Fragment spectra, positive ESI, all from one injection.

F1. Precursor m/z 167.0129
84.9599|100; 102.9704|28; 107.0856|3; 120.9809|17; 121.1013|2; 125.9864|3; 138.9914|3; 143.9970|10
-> Likely inorganic or metal-containing ion. (p = 0.80). Eluted at 498 s.

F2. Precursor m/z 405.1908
81.0702|7 = C6H9+; 93.0701|8 = C7H9+; 95.0857|8 = C7H11+; 107.0859|10 = C8H11+; 109.0647|9 = C7H9O+; 109.1013|7 = C8H13+; 119.0857|11 = C9H11+; 121.1016|7 = C9H13+; 123.0804|7 = C8H11O+; 133.1010|10 = C10H13+; 135.0804|8 = C9H11O+; 145.1017|8 = C11H13+; 149.0960|8 = C10H13O+; 157.1012|8 = C12H13+; 159.1166|8 = C12H15+; 171.1167|10 = C13H15+; 173.0963|8 = C12H13O+; 187.1121|7 = C13H15O+; 197.1334|7 = C15H17+; 225.1277|7 = C16H17O+; 227.1070|7 = C15H15O2+; 243.1388|7 = C16H19O2+; 267.1385|10 = C18H19O2+; 281.1542|8 = C19H21O2+; 295.1704|7 = C20H23O2+; 299.1640|9 = C19H23O3+; 313.1446|9 = C19H21O4+ loss of C3H8O3; 327.1594|12 = C20H23O4+ loss of C2H6O3; 341.1753|9 = C21H25O4+ loss of CH2O2 + H2O; 345.1711|7 = C20H25O5+ loss of C2H4O2; 359.1856|9 = C21H27O5+ loss of CH2O2; 369.2090|8; 373.1657|13 = C21H25O6+ loss of CH4O; 387.1782|12; 387.2216|12; 405.1893|100 = C22H29O7+ precursor
-> C22H29O7+; most likely C22H28O7 as [M+H]+. No structure assigned. (p = 0.84). Eluted at 492 s.

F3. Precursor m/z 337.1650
107.0858|31 = C8H11+; 109.0649|23 = C7H9O+; 109.1014|25 = C8H13+; 119.0858|29 = C9H11+; 121.1014|37 = C9H13+; 133.1016|29 = C10H13+; 135.0806|22 = C9H11O+; 145.1015|28 = C11H13+; 157.1014|34 = C12H13+; 159.1172|25 = C12H15+; 161.0963|28 = C11H13O+; 171.1170|37 = C13H15+; 173.0963|23 = C12H13O+; 175.1120|24 = C12H15O+; 185.0965|24 = C13H13O+; 185.1328|29 = C14H17+; 199.1117|32 = C14H15O+; 203.1070|26 = C13H15O2+; 213.1274|31 = C15H17O+; 217.1230|31 = C14H17O2+; 231.1382|35 = C15H19O2+; 241.1225|28 = C16H17O2+ loss of C2H8O4; 245.1169|29 = C15H17O3+ loss of C3H8O3; 245.1540|24 = C16H21O2+ loss of C2H4O4; 259.1337|47 = C16H19O3+ loss of C2H6O3; 259.1699|23 = C17H23O2+ loss of CH2O4; 273.1825|24; 277.1451|25; 287.1650|24; 291.1597|22 = C17H23O4+ loss of CH2O2; 301.1434|24 = C18H21O4+ loss of 2 H2O; 301.1801|26; 305.1387|34 = C17H21O5+ loss of CH4O; 319.1546|29 = C18H23O5+ loss of H2O; 319.1906|42; 337.1634|100 = C18H25O6+ precursor
-> C18H25O6+; most likely C18H24O6 as [M+H]+. No structure assigned. (p = 0.71). Eluted at 503 s.

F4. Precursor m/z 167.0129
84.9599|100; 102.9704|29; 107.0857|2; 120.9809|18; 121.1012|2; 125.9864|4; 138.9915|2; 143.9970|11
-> Likely inorganic or metal-containing ion. (p = 0.80). Eluted at 511 s.

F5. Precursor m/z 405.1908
81.0702|9 = C6H9+; 93.0702|9 = C7H9+; 95.0492|10 = C6H7O+; 95.0856|12 = C7H11+; 105.0701|9 = C8H9+; 107.0858|9 = C8H11+; 109.0650|11 = C7H9O+; 109.1014|8 = C8H13+; 119.0859|12 = C9H11+; 121.1009|10 = C9H13+; 123.0807|9 = C8H11O+; 133.1013|11 = C10H13+; 145.1016|15 = C11H13+; 159.1172|9 = C12H15+; 161.0964|9 = C11H13O+; 171.1173|8 = C13H15+; 173.0966|9 = C12H13O+; 187.1121|8 = C13H15O+; 189.0915|8 = C12H13O2+; 229.1227|8 = C15H17O2+; 255.1378|8 = C17H19O2+; 267.1390|9 = C18H19O2+; 281.1537|11 = C19H21O2+; 299.1646|9 = C19H23O3+; 309.1484|8 = C20H21O3+ loss of C2H8O4; 327.1591|12 = C20H23O4+ loss of C2H6O3; 327.1962|8 = C21H27O3+ loss of CH2O4; 341.2117|9; 345.1695|9 = C20H25O5+ loss of C2H4O2; 359.1857|9 = C21H27O5+ loss of CH2O2; 369.1685|9; 369.2074|9; 373.1639|11 = C21H25O6+ loss of CH4O; 387.1709|10; 387.2213|18; 405.1889|100 = C22H29O7+ precursor
-> The ion is C22H29O7+. (p = 0.98). Eluted at 511 s.

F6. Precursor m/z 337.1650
83.0494|28 = C5H7O+; 95.0855|24 = C7H11+; 107.0857|33 = C8H11+; 109.0651|28 = C7H9O+; 119.0857|27 = C9H11+; 121.1012|24 = C9H13+; 133.1013|27 = C10H13+; 145.1014|30 = C11H13+; 153.0549|22 = C8H9O3+; 157.1013|29 = C12H13+; 159.1172|28 = C12H15+; 161.0961|24 = C11H13O+; 171.1168|34 = C13H15+; 173.0966|23 = C12H13O+; 173.1335|24 = C13H17+; 175.1123|25 = C12H15O+; 189.1285|22 = C13H17O+; 199.1125|24 = C14H15O+; 203.1068|25 = C13H15O2+; 213.1280|34 = C15H17O+; 217.1232|31 = C14H17O2+; 231.1385|33 = C15H19O2+; 241.1225|22 = C16H17O2+ loss of C2H8O4; 245.1176|26 = C15H17O3+ loss of C3H8O3; 245.1536|25 = C16H21O2+ loss of C2H4O4; 259.1335|50 = C16H19O3+ loss of C2H6O3; 273.1483|31 = C17H21O3+ loss of CH2O2 + H2O; 273.1814|22; 277.1441|29 = C16H21O4+ loss of C2H4O2; 291.1592|29 = C17H23O4+ loss of CH2O2; 301.1436|25 = C18H21O4+ loss of 2 H2O; 301.1805|23; 305.1387|34 = C17H21O5+ loss of CH4O; 319.1541|34 = C18H23O5+ loss of H2O; 319.1911|34; 337.1633|100 = C18H25O6+ precursor
-> C18H25O6+; most likely C18H24O6 as [M+H]+. No structure assigned. (p = 0.86). Eluted at 490 s.

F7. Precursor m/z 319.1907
93.0701|22 = C7H9+; 95.0857|21 = C7H11+; 105.0701|17 = C8H9+; 119.0857|22 = C9H11+; 121.1012|21 = C9H13+; 133.1013|21 = C10H13+; 145.1015|41 = C11H13+; 149.0966|21 = C10H13O+; 157.1017|28 = C12H13+; 159.1174|20 = C12H15+; 161.0963|21 = C11H13O+; 163.1121|40 = C11H15O+; 171.1170|26 = C13H15+; 175.1119|21 = C12H15O+; 185.1327|27 = C14H17+; 187.1121|20 = C13H15O+; 199.1122|23 = C14H15O+; 213.1280|22 = C15H17O+; 227.1431|22 = C16H19O+ loss of C3H8O3; 231.9955|88; 241.1226|29 = C16H17O2+ loss of C3H10O2; 241.1587|18 = C17H21O+ loss of C2H6O3; 245.1539|18 = C16H21O2+ loss of C3H6O2; 250.0062|91; 255.0114|25; 255.1378|18 = C17H19O2+ loss of C2H8O2; 255.1752|21 = C18H23O+ loss of CH2O2 + H2O; 259.1335|26 = C16H19O3+ loss of C3H8O; 259.1700|24 = C17H23O2+ loss of C2H4O2; 273.1488|28 = C17H21O3+ loss of C2H6O; 273.1851|24 = C18H25O2+ loss of CH2O2; 283.1699|28 = C19H23O2+ loss of 2 H2O; 287.1647|19 = C18H23O3+ loss of CH4O; 301.1440|37; 301.1803|75 = C19H25O3+ loss of H2O; 319.1911|100 = C19H27O4+ precursor
-> The ion is C19H27O4+. (p = 0.91). Eluted at 508 s.

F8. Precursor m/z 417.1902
81.0702|5 = C6H9+; 83.0495|5 = C5H7O+; 85.0649|5 = C5H9O+; 93.0701|7 = C7H9+; 95.0495|6 = C6H7O+; 95.0858|6 = C7H11+; 105.0701|6 = C8H9+; 107.0857|9 = C8H11+; 109.0650|7 = C7H9O+; 109.1015|6 = C8H13+; 119.0856|8 = C9H11+; 121.0650|6 = C8H9O+; 121.1014|6 = C9H13+; 133.1015|7 = C10H13+; 135.0808|6 = C9H11O+; 139.0757|6 = C8H11O2+; 145.1012|7 = C11H13+; 147.0806|8 = C10H11O+; 157.1014|7 = C12H13+; 159.1174|6 = C12H15+; 161.0966|6 = C11H13O+; 169.1020|6 = C13H13+; 171.1175|6 = C13H15+; 177.0918|6 = C11H13O2+; 183.1179|5 = C14H15+; 191.1072|5 = C12H15O2+; 199.1123|6 = C14H15O+; 251.1436|7 = C18H19O+; 283.1704|6 = C19H23O2+; 339.1600|6 = C21H23O4+ loss of C2H6O3; 353.2120|8; 373.1997|5; 385.1650|6 = C22H25O6+ loss of CH4O; 399.1743|11; 399.2256|8; 417.1904|100 = C23H29O7+ precursor
-> Tentative composition C23H29O7+. A better scan would help confirm this. (p = 0.88). Eluted at 502 s.

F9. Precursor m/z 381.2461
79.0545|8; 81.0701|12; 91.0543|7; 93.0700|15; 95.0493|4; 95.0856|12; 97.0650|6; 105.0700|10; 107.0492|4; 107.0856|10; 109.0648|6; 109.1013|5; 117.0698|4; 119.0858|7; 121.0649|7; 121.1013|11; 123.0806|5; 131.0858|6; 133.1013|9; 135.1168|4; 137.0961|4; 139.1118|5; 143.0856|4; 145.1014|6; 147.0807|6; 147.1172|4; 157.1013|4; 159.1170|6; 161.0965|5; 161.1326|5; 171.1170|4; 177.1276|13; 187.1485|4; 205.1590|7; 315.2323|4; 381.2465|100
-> Formula candidates: C22H37O3S+ (score 0.56, explains 100%). Under C22H37O3S+: peaks explained: 315.2323 C21H31O2+, 205.1590 C14H21O+, 187.1485 C14H19+, 177.1276 C12H17O+, 171.1170 C13H15+, 161.1326 C12H17+, 161.0965 C11H13O+, 159.1170 C12H15+, 157.1013 C12H13+, 147.1172 C11H15+, 147.0807 C10H11O+, 145.1014 C11H13+, 143.0856 C11H11+, 139.1118 C9H15O+, 137.0961 C9H13O+, 135.1168 C10H15+, 133.1013 C10H13+, 131.0858 C10H11+, 123.0806 C8H11O+, 121.1013 C9H13+, 121.0649 C8H9O+, 119.0858 C9H11+, 117.0698 C9H9+, 109.1013 C8H13+, 109.0648 C7H9O+, 107.0856 C8H11+, 107.0492 C7H7O+, 105.0700 C8H9+, 97.0650 C6H9O+, 95.0856 C7H11+, 95.0493 C6H7O+, 93.0700 C7H9+, 91.0543 C7H7+, 81.0701 C6H9+, 79.0545 C6H7+. Eluted at 493 s.

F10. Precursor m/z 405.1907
93.0700|10 = C7H9+; 95.0491|7 = C6H7O+; 95.0858|7 = C7H11+; 105.0702|6 = C8H9+; 107.0856|8 = C8H11+; 109.0650|7 = C7H9O+; 109.1015|6 = C8H13+; 119.0858|11 = C9H11+; 121.0652|7 = C8H9O+; 121.1012|7 = C9H13+; 123.0807|7 = C8H11O+; 131.0858|7 = C10H11+; 133.1014|9 = C10H13+; 135.0804|8 = C9H11O+; 151.0755|6 = C9H11O2+; 157.1013|10 = C12H13+; 159.1171|8 = C12H15+; 171.1170|10 = C13H15+; 177.0917|6 = C11H13O2+; 187.1119|7 = C13H15O+; 197.1330|8 = C15H17+; 225.1283|8 = C16H17O+; 285.1490|6 = C18H21O3+; 299.1651|7 = C19H23O3+; 309.1487|8 = C20H21O3+ loss of C2H8O4; 327.1590|7 = C20H23O4+ loss of C2H6O3; 341.1750|9 = C21H25O4+ loss of CH2O2 + H2O; 345.1706|8 = C20H25O5+ loss of C2H4O2; 355.1526|7; 359.1862|8 = C21H27O5+ loss of CH2O2; 369.1676|9; 369.2073|7; 373.1650|9 = C21H25O6+ loss of CH4O; 387.1776|14; 387.2235|8; 405.1896|100 = C22H29O7+ precursor
-> C22H29O7+; most likely C22H28O7 as [M+H]+. No structure assigned. Class: Prenol lipids. (p = 0.71). Eluted at 485 s.

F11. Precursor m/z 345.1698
79.0544|10 = C6H7+; 81.0702|16 = C6H9+; 87.0265|26; 93.0701|16 = C7H9+; 95.0856|11 = C7H11+; 101.0421|82; 105.0699|13 = C8H9+; 107.0856|15 = C8H11+; 119.0857|11 = C9H11+; 121.1013|10 = C9H13+; 127.0578|23; 133.1012|11 = C10H13+; 143.0856|14 = C11H11+; 145.1017|9 = C11H13+; 155.0861|10 = C12H11+; 157.1014|25 = C12H13+; 159.1170|9 = C12H15+; 161.0965|10 = C11H13O+; 169.1034|19; 171.1169|10 = C13H15+; 173.0960|9 = C12H13O+; 183.1170|11 = C14H15+; 197.1326|10 = C15H17+; 203.1069|9 = C13H15O2+; 211.1115|11 = C15H15O+; 225.1285|14 = C16H17O+; 239.1445|9; 242.2393|11; 267.1381|13 = C18H19O2+ loss of C2H6O3; 281.1535|9 = C19H21O2+ loss of CH2O2 + H2O; 285.1494|17 = C18H21O3+ loss of C2H4O2; 299.1648|16 = C19H23O3+ loss of CH2O2; 313.1445|13 = C19H21O4+ loss of CH4O; 327.1597|22 = C20H23O4+ loss of H2O; 327.1965|12; 345.1689|100 = C20H25O5+ precursor
-> Tentative composition C20H25O5+. (p = 0.82). Eluted at 512 s.

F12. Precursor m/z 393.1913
93.0698|16 = C7H9+; 95.0491|18 = C6H7O+; 95.0853|18 = C7H11+; 105.0702|16 = C8H9+; 107.0856|17 = C8H11+; 109.0648|20 = C7H9O+; 119.0857|18 = C9H11+; 121.1013|17 = C9H13+; 133.1015|17 = C10H13+; 135.0803|17 = C9H11O+; 145.1013|15 = C11H13+; 157.1013|20 = C12H13+; 159.1171|16 = C12H15+; 163.0750|15 = C10H11O2+; 171.1168|19 = C13H15+; 175.1121|16 = C12H15O+; 183.1171|15 = C14H15+; 187.1116|17 = C13H15O+; 199.1121|14 = C14H15O+; 201.1280|15 = C14H17O+; 213.1272|17 = C15H17O+; 227.1074|15 = C15H15O2+; 227.1427|16 = C16H19O+; 255.1384|23 = C17H19O2+; 269.1537|19 = C18H21O2+; 283.1345|16; 297.1489|25 = C19H21O3+ loss of C2H8O4; 301.1439|17 = C18H21O4+ loss of C3H8O3; 315.1592|35 = C19H23O4+ loss of C2H6O3; 329.1745|23 = C20H25O4+ loss of CH2O2 + H2O; 333.1697|17 = C19H25O5+ loss of C2H4O2; 343.1549|15 = C20H23O5+ loss of CH6O2; 357.1672|24; 361.1631|22; 375.1782|30; 393.1889|100 = C21H29O7+ precursor
-> C21H29O7+; most likely C21H28O7 as [M+H]+. No structure assigned. (p = 0.75). Eluted at 484 s.

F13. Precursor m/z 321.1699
95.0856|21 = C7H11+; 105.0699|18 = C8H9+; 107.0856|29 = C8H11+; 119.0857|28 = C9H11+; 121.1014|26 = C9H13+; 123.0806|20 = C8H11O+; 131.0858|21 = C10H11+; 133.1013|26 = C10H13+; 135.0808|18 = C9H11O+; 145.1013|33 = C11H13+; 157.1015|21 = C12H13+; 159.1172|32 = C12H15+; 161.0963|19 = C11H13O+; 171.1172|22 = C13H15+; 173.0965|25 = C12H13O+; 173.1328|25 = C13H17+; 175.1117|23 = C12H15O+; 183.1166|19 = C14H15+; 187.1119|19 = C13H15O+; 197.1328|19 = C15H17+; 201.1276|33 = C14H17O+; 215.1077|19 = C14H15O2+; 215.1436|23 = C15H19O+; 229.0868|17; 229.1236|23 = C15H17O2+ loss of C3H8O3; 229.1591|24 = C16H21O+ loss of C2H4O4; 243.1386|47 = C16H19O2+ loss of C2H6O3; 257.1541|31 = C17H21O2+ loss of CH2O2 + H2O; 261.1490|39 = C16H21O3+ loss of C2H4O2; 271.1341|18 = C17H19O3+ loss of CH6O2; 275.1655|41 = C17H23O3+ loss of CH2O2; 285.1505|29; 289.1445|19 = C17H21O4+ loss of CH4O; 303.1608|53; 303.1971|35; 321.1705|100 = C18H25O5+ precursor
-> C18H25O5+; most likely C18H24O5 as [M+H]+. No structure assigned. (p = 0.87). Eluted at 506 s.

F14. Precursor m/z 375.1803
81.0702|7 = C6H9+; 93.0700|7 = C7H9+; 95.0856|8 = C7H11+; 105.0698|8 = C8H9+; 107.0857|10 = C8H11+; 109.0651|8 = C7H9O+; 119.0857|6 = C9H11+; 121.1013|7 = C9H13+; 123.0806|7 = C8H11O+; 145.1012|8 = C11H13+; 157.1011|9 = C12H13+; 171.1174|9 = C13H15+; 173.0965|6 = C12H13O+; 183.1163|8 = C14H15+; 185.1328|7 = C14H17+; 199.1120|7 = C14H15O+; 203.1065|7 = C13H15O2+; 209.1328|9 = C16H17+; 223.1486|6 = C17H19+; 237.1288|7; 241.1227|7 = C16H17O2+; 255.1381|8 = C17H19O2+; 269.1539|10 = C18H21O2+; 283.1692|9 = C19H23O2+ loss of C2H4O4; 297.1489|11 = C19H21O3+ loss of C2H6O3; 311.1649|10 = C20H23O3+ loss of CH2O2 + H2O; 311.2014|7; 315.1593|11 = C19H23O4+ loss of C2H4O2; 329.1750|12 = C20H25O4+ loss of CH2O2; 331.1892|7; 339.1635|8; 339.1968|8; 343.1551|12 = C20H23O5+ loss of CH4O; 357.1687|13; 357.2073|16; 375.1790|100 = C21H27O6+ precursor
-> The ion is C21H27O6+. (p = 1.00). Eluted at 510 s.

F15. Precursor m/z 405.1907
81.0699|10 = C6H9+; 93.0699|9 = C7H9+; 95.0857|10 = C7H11+; 105.0700|9 = C8H9+; 107.0859|11 = C8H11+; 109.0651|8 = C7H9O+; 119.0857|14 = C9H11+; 121.1012|9 = C9H13+; 123.0807|9 = C8H11O+; 133.1012|10 = C10H13+; 135.0808|9 = C9H11O+; 145.1013|10 = C11H13+; 147.0807|8 = C10H11O+; 151.0758|8 = C9H11O2+; 157.1008|11 = C12H13+; 159.1170|9 = C12H15+; 171.1167|10 = C13H15+; 173.0966|7 = C12H13O+; 177.0913|7 = C11H13O2+; 197.1334|8 = C15H17+; 213.1280|10 = C15H17O+; 225.1285|11 = C16H17O+; 253.1587|8 = C18H21O+; 267.1383|11 = C18H19O2+; 281.1541|7 = C19H21O2+; 285.1488|8 = C18H21O3+; 327.1594|10 = C20H23O4+ loss of C2H6O3; 327.1972|8; 341.1757|8 = C21H25O4+ loss of CH2O2 + H2O; 345.1702|8 = C20H25O5+ loss of C2H4O2; 359.1851|8 = C21H27O5+ loss of CH2O2; 369.1696|8 = C22H25O5+ loss of 2 H2O; 373.1628|10; 387.1749|14; 387.2215|16; 405.1893|100 = C22H29O7+ precursor
-> The ion is C22H29O7+. (p = 1.00). Eluted at 505 s.

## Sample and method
Source given for the study: environmental samples
Acquired on: Q Exactive
Preparation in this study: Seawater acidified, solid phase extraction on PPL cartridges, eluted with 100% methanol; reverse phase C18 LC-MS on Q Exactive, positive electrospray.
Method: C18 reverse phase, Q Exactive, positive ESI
Extract: solid phase extraction (PPL), methanol
Material: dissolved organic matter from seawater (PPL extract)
Title: Lab ETNP 2017 and 2018
Tags: DOM, marine metabolomes
